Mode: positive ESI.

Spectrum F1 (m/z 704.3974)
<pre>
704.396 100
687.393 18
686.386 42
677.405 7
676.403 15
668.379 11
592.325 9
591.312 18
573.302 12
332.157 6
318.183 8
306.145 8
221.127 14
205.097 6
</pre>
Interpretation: Likely formula C34H53N7O9 ([M+H]+, ion C34H54N7O9+). Class: Carboxylic acids and derivatives. Retention time: 4.5 min.
Assigned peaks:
- 704.396 precursor
- 686.386 C34H52N7O8+ (loss of H2O)
- 676.403 C33H54N7O8+ (loss of CO)
- 668.379 C34H50N7O7+ (loss of 2 H2O)
- 221.127 C12H17N2O2+
- 205.097 C11H13N2O2+

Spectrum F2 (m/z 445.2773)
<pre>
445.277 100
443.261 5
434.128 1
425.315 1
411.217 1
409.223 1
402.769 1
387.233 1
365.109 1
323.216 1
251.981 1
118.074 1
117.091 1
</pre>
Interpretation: Tentative composition C21H42NaO8+. This ion alone may not settle the call. Retention time: 4.4 min.

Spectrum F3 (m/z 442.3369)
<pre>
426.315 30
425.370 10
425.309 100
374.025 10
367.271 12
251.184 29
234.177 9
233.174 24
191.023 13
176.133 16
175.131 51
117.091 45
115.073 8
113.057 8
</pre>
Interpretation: [M+NH4]+ of C21H44O8; a weak lead is PPG (7), CC(O)COC(C)COC(C)COC(C)COC(C)COC(C)COC(C)CO or something close to it. Class: Organooxygen compounds. Retention time: 4.2 min.
Assigned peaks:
- 425.309 C21H45O8+ (loss of NH3)
- 251.184 C12H27O5+
- 233.174 C12H25O4+
- 175.131 C9H19O3+
- 117.091 C6H13O2+
Ranked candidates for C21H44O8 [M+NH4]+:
- PPG (7), CC(O)COC(C)COC(C)COC(C)COC(C)COC(C)COC(C)CO: 22%
- OCCCOCCCOCCCOCCCOCCCOCCCOCCCO: 10%
- CC(O)COCC(C)OCC(C)OCC(C)OCC(C)OCC(C)OCC(C)O: 5%
- not listed: 63%

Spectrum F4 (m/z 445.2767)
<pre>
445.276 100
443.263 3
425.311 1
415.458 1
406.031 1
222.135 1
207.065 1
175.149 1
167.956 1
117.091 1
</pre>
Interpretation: Tentative composition C21H42NaO8+. This ion alone may not settle the call. Retention time: 4.4 min.

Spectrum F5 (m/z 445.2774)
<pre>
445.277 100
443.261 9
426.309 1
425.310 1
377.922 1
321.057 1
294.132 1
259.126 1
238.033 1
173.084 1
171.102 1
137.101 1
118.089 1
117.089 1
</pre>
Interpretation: Tentative composition C21H42NaO8+. This ion alone may not settle the call. Retention time: 4.4 min.

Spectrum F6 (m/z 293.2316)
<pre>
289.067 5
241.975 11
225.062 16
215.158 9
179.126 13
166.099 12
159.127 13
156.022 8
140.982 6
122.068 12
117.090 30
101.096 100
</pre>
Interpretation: Likely formula C15H32O5 ([M+H]+, ion C15H33O5+). Class: Organooxygen compounds. This scan alone may not settle the call. Retention time: 4.5 min.
Assigned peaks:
- 179.126 C8H19O4+
- 117.090 C6H13O2+
- 101.096 C6H13O+
Ranked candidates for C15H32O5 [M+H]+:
- CC(O)COC(C)COC(C)COC(C)COC(C)C: 13%
- CC(C)OC(C)COC(C)COC(C)COC(C)CO: 3%
- not listed: 84%

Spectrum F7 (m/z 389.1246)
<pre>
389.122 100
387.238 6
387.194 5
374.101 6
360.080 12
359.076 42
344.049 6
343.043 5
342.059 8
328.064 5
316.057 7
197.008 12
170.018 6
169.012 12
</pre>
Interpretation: Likely formula C20H20O8 ([M+H]+, ion C20H21O8+). Class: Flavonoids. Retention time: 4.4 min.
Assigned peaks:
- 389.122 precursor
- 359.076 C18H15O8+ (loss of C2H6)
- 197.008 C8H5O6+
- 169.012 C7H5O5+
Ranked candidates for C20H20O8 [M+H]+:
- UNII-8YB4C23QVN, COc1ccc(-c2cc(=O)c3c(OC)c(OC)c(O)c(OC)c3o2)cc1OC: 19%
- 5-Demethylnobiletin, COc1ccc(-c2cc(=O)c3c(O)c(OC)c(OC)c(OC)c3o2)cc1OC: 3%
- not listed: 78%

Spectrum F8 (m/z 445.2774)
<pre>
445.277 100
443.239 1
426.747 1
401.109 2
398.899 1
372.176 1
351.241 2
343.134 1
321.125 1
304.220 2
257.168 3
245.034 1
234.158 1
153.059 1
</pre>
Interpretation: Tentative composition C21H42NaO8+. This ion alone may not settle the call. Retention time: 4.4 min.

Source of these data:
Species: Citrus sinensis
MS platform: maXis 4G
Study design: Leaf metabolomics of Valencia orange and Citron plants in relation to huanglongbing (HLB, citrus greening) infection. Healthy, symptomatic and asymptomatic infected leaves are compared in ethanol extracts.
Material: leaf
Strain: Valencia orange
Extract: ethanol
Project: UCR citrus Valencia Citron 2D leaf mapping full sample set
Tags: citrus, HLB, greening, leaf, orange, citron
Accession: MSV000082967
